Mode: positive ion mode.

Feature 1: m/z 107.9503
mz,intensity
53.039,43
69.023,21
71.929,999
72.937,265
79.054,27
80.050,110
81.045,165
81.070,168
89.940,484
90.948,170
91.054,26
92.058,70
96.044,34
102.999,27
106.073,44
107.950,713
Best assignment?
Likely inorganic or metal-containing ion. RT = 139 s

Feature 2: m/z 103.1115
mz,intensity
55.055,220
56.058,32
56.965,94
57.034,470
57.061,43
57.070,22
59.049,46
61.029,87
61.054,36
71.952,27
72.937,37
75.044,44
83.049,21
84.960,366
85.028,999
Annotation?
Ion C6H15O+, likely [M+H]+ of C6H14O; structure open. Much of the strong signal is not assigned to this ion. RT = 135 s

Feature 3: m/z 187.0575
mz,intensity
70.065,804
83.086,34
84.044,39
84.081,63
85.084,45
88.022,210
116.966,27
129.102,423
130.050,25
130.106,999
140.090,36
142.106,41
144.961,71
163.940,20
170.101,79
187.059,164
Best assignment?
No confident match or formula. RT = 142 s

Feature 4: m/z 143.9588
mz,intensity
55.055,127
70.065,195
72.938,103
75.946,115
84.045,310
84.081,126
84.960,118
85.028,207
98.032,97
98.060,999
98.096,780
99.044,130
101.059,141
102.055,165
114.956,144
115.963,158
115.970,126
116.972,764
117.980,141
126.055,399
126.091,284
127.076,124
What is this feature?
Likely inorganic or metal-containing ion. A better scan would help confirm this. RT = 140 s

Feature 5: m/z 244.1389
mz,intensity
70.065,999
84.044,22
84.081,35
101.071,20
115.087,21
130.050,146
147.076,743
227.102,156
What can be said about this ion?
Low-mass fragments fit 147.076 C5H11N2O3+. RT = 141 s

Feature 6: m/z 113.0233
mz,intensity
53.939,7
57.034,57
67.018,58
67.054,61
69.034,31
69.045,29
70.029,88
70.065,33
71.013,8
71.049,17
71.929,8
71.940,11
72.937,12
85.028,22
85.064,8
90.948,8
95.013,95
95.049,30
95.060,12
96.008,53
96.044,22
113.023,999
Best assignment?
Losses from the precursor: H2O to 95.013, CO to 85.028, CO2 to 69.034, CH2O2 to 67.018. Low-mass fragments fit 95.013 C5H3O2+, 85.028 C4H5O2+, 71.013 C3H3O2+, 69.034 C4H5O+, 67.018 C4H3O+, 57.034 C3H5O+. RT = 144 s

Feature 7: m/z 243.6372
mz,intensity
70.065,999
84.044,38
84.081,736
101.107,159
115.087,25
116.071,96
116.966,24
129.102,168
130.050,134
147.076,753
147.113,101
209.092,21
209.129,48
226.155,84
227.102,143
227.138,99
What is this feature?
Unknown. RT = 134 s

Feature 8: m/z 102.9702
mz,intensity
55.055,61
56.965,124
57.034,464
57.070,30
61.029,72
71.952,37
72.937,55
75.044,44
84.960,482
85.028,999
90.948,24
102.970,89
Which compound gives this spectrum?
Likely inorganic or metal-containing ion. RT = 138 s

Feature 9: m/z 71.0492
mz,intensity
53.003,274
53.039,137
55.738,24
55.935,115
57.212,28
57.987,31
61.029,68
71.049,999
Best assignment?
Tentative composition C4H7O+. RT = 138 s

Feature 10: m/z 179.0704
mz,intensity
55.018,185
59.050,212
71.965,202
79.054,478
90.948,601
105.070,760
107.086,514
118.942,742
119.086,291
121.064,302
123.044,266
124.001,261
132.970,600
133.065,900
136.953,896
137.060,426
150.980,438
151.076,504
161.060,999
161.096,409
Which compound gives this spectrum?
Losses from the precursor: H2O to 161.060, CO to 151.076, CH2O2 to 133.065, C2H2O3 to 105.070. Low-mass fragments fit 151.076 C9H11O2+, 137.060 C8H9O2+, 123.044 C7H7O2+, 121.064 C8H9O+, 119.086 C9H11+, 107.086 C8H11+, 105.070 C8H9+, 79.054 C6H7+, 59.050 C3H7O+, 55.018 C3H3O+. RT = 134 s

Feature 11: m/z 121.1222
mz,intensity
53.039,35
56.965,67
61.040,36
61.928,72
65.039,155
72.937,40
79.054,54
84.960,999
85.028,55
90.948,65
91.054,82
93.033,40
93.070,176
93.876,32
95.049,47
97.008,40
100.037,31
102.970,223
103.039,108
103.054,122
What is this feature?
Composition C6H17O2+; not identified further. This ion alone may not settle the call. Much of the strong signal is not assigned to this ion. RT = 142 s

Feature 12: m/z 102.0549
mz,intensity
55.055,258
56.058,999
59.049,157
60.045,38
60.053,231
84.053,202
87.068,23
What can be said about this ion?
Composition C4H8NO2+; not identified further. Much of the strong signal is not assigned to this ion. RT = 135 s

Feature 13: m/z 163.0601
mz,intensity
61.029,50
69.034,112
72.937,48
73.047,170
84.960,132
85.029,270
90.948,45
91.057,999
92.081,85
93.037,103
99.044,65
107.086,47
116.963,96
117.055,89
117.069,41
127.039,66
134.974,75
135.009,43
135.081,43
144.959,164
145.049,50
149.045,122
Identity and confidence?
Tentative composition C6H11O5+. Much of the strong signal is not assigned to this ion. RT = 137 s

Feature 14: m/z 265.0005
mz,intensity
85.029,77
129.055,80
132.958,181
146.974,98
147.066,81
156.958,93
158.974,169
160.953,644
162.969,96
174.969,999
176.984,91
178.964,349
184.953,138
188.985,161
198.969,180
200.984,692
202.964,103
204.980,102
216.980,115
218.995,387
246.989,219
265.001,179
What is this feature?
Likely inorganic or metal-containing ion. RT = 136 s

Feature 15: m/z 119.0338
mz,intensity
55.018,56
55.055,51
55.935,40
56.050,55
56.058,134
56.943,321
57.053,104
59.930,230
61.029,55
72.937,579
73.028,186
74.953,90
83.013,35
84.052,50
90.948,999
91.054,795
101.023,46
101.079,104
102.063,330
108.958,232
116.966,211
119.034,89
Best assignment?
Ion C4H7O4+, likely [M+H]+ of C4H6O4; structure open. Much of the strong signal is not assigned to this ion. RT = 142 s

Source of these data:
Species: Homo sapiens
Method: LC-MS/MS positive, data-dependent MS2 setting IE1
Material: saliva
Study: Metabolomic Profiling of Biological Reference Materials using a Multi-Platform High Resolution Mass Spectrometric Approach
